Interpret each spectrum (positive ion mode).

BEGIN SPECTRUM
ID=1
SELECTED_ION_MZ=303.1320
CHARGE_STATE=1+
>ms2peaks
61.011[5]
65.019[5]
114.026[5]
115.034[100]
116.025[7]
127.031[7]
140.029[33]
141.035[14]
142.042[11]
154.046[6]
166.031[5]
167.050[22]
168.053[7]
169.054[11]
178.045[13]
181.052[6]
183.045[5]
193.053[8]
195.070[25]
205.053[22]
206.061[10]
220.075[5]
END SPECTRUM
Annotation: Ion formula probably C16H19N2O4+. This ion alone may not settle the call. Some main peaks are unassigned, so the spectrum may be mixed. It comes off at 1.0 min.

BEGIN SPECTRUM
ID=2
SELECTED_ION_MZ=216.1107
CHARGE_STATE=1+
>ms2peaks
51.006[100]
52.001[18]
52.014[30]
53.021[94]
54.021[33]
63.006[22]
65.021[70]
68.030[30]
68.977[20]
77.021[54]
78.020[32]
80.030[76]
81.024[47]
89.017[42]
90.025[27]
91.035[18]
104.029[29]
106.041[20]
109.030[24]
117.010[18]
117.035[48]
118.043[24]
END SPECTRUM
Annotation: Ion formula probably C12H14N3O+. A better scan would help confirm this. Some main peaks are unassigned, so the spectrum may be mixed. It comes off at 0.9 min.

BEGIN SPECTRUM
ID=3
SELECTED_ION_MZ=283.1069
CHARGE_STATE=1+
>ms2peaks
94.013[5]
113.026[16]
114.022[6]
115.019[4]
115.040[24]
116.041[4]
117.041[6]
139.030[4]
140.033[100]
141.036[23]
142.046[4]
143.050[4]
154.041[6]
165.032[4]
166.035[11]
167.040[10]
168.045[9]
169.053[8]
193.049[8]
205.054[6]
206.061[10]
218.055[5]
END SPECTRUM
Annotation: Ion C16H15N2O3+, likely [M+H]+ of C16H14N2O3; structure open. Class: Harmala alkaloids. A better scan would help confirm this. It comes off at 1.1 min.
Peak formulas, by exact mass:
m/z 115.040 C5H7O3+ (C11H8N2 lost)
m/z 140.033 C6H6NO3+ (C10H9N lost)
m/z 168.045 C11H6NO+ (C5H9NO2 lost)
m/z 206.061 C14H8NO+ (C2H7NO2 lost)

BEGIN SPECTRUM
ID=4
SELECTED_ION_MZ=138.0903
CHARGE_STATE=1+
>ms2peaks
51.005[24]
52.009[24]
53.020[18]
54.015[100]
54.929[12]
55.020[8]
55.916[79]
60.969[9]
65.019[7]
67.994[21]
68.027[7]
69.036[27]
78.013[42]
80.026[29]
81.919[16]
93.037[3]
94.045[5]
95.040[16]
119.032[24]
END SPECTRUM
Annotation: Ion formula C8H12NO+; adduct and structure open. A better scan would help confirm this. Some main peaks are unassigned, so the spectrum may be mixed. It comes off at 0.8 min.

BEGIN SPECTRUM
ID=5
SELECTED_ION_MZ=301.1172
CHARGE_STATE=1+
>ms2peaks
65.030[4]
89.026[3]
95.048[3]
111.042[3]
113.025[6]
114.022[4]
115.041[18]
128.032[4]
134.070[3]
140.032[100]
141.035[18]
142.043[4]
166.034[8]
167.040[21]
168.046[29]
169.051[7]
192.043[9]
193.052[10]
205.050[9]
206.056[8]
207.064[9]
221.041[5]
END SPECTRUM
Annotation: Ion C16H17N2O4+, likely [M+H]+ of C16H16N2O4; structure open. Class: Harmala alkaloids. A better scan would help confirm this. It comes off at 1.1 min.
Chance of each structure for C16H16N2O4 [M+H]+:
42% 3,4,5-trihydroxy-1-(9H-pyrido[3,4-b]indol-1-yl)pentan-1-one, O=C(CC(O)C(O)CO)c1nccc2c1[nH]c1ccccc12
58% not listed
Peak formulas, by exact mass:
m/z 140.032 C6H6NO3+ (C10H11NO lost)
m/z 205.050 C11H9O4+ (C5H8N2 lost)
m/z 207.064 C11H11O4+ (C5H6N2 lost)

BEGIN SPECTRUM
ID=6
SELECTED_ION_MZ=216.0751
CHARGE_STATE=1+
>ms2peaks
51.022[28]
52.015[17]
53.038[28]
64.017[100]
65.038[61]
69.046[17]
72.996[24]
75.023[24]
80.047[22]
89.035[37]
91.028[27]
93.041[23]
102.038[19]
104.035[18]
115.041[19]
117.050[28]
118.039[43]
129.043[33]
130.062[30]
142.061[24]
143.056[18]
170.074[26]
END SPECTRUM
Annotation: Ion formula probably C11H10N3O2+. A better scan would help confirm this. It comes off at 0.7 min.
Peak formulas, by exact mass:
m/z 51.022 C4H3+ (C7H7N3O2 lost)
m/z 53.038 C4H5+ (C7H5N3O2 lost)
m/z 64.017 C4H2N+ (C7H8N2O2 lost)
m/z 65.038 C5H5+ (C6H5N3O2 lost)
m/z 89.035 C2H5N2O2+ (C9H5N lost)
m/z 91.028 C5H3N2+ (C6H7NO2 lost)
m/z 118.039 C6H4N3+ (C5H6O2 lost)
m/z 129.043 C8H5N2+ (C3H5NO2 lost)

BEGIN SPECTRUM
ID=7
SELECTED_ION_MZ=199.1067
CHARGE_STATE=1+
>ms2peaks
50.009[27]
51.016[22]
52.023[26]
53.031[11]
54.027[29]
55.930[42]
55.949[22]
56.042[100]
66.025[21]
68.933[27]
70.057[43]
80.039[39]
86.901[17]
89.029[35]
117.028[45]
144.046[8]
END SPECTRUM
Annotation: Ion formula probably C9H15N2O3+. A better scan would help confirm this. Some main peaks are unassigned, so the spectrum may be mixed. It comes off at 0.6 min.

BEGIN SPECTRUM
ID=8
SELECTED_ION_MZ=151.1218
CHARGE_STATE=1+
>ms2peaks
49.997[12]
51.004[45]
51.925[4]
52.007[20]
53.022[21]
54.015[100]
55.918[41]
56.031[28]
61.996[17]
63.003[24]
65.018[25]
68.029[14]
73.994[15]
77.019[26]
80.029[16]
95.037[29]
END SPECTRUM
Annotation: Ion formula C9H15N2+; adduct and structure open. A better scan would help confirm this. Some main peaks are unassigned, so the spectrum may be mixed. It comes off at 0.8 min.

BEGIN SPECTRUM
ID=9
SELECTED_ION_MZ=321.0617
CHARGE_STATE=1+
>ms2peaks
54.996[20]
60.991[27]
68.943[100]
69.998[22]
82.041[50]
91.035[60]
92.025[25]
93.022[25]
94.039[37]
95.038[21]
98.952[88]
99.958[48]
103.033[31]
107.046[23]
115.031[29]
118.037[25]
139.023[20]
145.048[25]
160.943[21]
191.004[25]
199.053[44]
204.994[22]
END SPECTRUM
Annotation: Ion formula probably C16H14KN2O3+. This ion alone may not settle the call. Some main peaks are unassigned, so the spectrum may be mixed. It comes off at 0.9 min.

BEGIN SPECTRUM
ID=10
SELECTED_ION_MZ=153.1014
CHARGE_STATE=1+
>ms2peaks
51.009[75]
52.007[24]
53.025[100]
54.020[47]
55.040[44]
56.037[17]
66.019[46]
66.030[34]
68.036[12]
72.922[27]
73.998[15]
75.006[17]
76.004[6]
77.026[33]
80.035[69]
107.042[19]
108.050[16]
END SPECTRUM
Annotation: Ion C8H13N2O+, likely [M+H]+ of C8H12N2O; structure open. A better scan would help confirm this. It comes off at 1.0 min.

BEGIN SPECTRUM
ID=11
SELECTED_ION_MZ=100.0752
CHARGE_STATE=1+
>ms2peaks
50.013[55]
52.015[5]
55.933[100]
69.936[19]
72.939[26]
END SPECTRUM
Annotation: Ion formula probably C5H10NO+. Some main peaks are unassigned, so the spectrum may be mixed. It comes off at 0.8 min.

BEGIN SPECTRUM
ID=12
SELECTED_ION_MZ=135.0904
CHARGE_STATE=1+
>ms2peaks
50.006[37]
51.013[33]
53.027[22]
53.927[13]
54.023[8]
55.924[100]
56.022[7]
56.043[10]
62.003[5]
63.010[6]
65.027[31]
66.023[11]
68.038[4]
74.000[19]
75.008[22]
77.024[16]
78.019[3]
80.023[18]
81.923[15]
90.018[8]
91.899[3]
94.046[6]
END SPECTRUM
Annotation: Ion formula probably C8H11N2+. A better scan would help confirm this. Some main peaks are unassigned, so the spectrum may be mixed. It comes off at 1.0 min.

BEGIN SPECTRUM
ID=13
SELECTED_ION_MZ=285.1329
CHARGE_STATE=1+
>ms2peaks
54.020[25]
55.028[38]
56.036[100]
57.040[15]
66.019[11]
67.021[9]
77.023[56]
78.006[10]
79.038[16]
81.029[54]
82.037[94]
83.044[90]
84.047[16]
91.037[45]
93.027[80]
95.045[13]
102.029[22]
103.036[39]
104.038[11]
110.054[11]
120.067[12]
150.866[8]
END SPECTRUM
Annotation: Small ions: 79.038 C2H7O3+, 77.023 C2H5O3+, 55.028 C2H3N2+. It comes off at 0.7 min.

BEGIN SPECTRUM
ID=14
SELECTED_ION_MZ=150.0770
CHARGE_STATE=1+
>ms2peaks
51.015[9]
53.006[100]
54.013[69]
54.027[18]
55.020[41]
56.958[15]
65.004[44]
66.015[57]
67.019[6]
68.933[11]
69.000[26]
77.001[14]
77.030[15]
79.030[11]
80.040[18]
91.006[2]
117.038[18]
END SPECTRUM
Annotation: Ion C6H8N5+, likely [M+H]+ of C6H7N5; structure open. Some main peaks are unassigned, so the spectrum may be mixed. It comes off at 0.5 min.

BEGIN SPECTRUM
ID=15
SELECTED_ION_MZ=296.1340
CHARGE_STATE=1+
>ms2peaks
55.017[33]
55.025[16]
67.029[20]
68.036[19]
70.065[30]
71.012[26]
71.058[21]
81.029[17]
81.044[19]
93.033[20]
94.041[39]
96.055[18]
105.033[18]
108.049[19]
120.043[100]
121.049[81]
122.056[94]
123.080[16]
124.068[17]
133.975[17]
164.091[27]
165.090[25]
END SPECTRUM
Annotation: [M+H]+ of C12H17N5O4; best candidate, uncertain: N6,N6-Dimethyladenosine, CN(C)c1ncnc2c1ncn2C1OC(CO)C(O)C1O. It comes off at 0.8 min.
Chance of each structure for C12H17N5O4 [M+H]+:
70% N6,N6-Dimethyladenosine, CN(C)c1ncnc2c1ncn2C1OC(CO)C(O)C1O
30% not listed
Peak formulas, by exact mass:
m/z 55.017 C3H3O+
m/z 67.029 C3H3N2+
m/z 70.065 C4H8N+
m/z 71.012 C3H3O2+
m/z 81.044 C4H5N2+
m/z 93.033 C6H5O+
m/z 96.055 C4H6N3+
m/z 105.033 C7H5O+ (C5H13N5O3 lost)
m/z 120.043 C7H6NO+ (C5H12N4O3 lost)
m/z 123.080 C8H11O+ (C4H7N5O3 lost)

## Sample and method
Organism: Antarctic bacteria
Mass spectrometer: Agilent QTOF
Medium: YES
Project: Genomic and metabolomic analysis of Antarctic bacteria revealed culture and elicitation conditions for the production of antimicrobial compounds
Keywords: Metabolome, Antarctic, Bacteria
MassIVE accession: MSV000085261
